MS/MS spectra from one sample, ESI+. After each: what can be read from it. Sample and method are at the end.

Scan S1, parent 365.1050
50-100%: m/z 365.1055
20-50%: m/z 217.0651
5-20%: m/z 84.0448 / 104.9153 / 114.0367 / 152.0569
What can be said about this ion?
Best ion formula, uncertain: C21H18ClN2O2+. It comes off at 0.3 min.
Assigned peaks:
- 84.0448 C4H6NO+
- 217.0651 C16H9O+
- 365.1055 C21H18ClN2O2+ precursor

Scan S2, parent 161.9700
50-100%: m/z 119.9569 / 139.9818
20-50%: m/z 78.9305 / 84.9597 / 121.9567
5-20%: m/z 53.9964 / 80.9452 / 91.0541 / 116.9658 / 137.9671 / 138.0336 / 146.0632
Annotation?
Likely inorganic or metal-containing ion. It comes off at 3.0 min.

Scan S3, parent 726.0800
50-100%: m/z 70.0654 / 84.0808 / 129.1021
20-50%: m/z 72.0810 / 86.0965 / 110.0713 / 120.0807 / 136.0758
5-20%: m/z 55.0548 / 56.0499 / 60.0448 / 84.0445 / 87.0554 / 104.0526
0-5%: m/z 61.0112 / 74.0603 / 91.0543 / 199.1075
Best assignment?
By mass alone: 136.0758 C8H10NO+, 129.1021 C6H13N2O+, 120.0807 C8H10N+, 110.0713 C5H8N3+, 87.0554 C3H7N2O+, 86.0965 C5H12N+, 84.0808 C5H10N+, 84.0445 C4H6NO+, 72.0810 C4H10N+, 70.0654 C4H8N+, 60.0448 C2H6NO+, 56.0499 C3H6N+, 55.0548 C4H7+. It comes off at 4.2 min.

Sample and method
Species: Mus musculus
MS platform: Q Exactive
Study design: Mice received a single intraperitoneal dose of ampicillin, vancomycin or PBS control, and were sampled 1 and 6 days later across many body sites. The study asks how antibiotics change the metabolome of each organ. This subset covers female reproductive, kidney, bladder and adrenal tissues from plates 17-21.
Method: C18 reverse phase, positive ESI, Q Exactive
Extract: methanol-water (1:1)
Material: vagina
Sex: female
Dataset: ABX 3D Mouse Plates 17-21
